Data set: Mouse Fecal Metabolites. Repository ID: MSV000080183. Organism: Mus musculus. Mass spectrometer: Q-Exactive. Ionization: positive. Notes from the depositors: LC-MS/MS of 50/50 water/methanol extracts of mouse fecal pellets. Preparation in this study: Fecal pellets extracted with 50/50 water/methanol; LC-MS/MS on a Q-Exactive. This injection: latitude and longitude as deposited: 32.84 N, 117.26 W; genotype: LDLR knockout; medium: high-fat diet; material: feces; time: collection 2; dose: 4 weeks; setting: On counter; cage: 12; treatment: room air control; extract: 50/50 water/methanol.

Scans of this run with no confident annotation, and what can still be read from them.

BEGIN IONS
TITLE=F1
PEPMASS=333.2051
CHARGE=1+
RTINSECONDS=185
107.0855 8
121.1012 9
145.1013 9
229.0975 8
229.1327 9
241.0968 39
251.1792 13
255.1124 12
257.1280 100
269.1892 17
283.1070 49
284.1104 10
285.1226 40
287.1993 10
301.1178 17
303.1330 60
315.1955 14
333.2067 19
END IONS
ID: Ion formula probably C20H29O4+. Some main peaks are unassigned, so the spectrum may be mixed.

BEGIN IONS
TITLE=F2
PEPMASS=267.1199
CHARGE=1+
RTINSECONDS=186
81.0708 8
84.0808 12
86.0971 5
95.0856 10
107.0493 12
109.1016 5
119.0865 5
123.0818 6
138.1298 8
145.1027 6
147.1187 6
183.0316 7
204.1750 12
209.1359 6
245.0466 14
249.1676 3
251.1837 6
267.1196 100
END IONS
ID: By mass alone: 109.1016 C8H13+, 95.0856 C7H11+, 84.0808 C5H10N+, 81.0708 C6H9+.

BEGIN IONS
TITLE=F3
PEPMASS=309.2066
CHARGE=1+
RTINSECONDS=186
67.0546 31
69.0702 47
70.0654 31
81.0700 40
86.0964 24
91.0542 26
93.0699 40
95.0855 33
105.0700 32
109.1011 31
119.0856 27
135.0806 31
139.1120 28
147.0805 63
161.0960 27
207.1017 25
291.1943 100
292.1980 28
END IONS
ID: By mass alone: 119.0856 C9H11+, 109.1011 C8H13+, 105.0700 C8H9+, 95.0855 C7H11+, 93.0699 C7H9+, 91.0542 C7H7+, 86.0964 C5H12N+, 81.0700 C6H9+, 70.0654 C4H8N+, 69.0702 C5H9+, 67.0546 C5H7+.
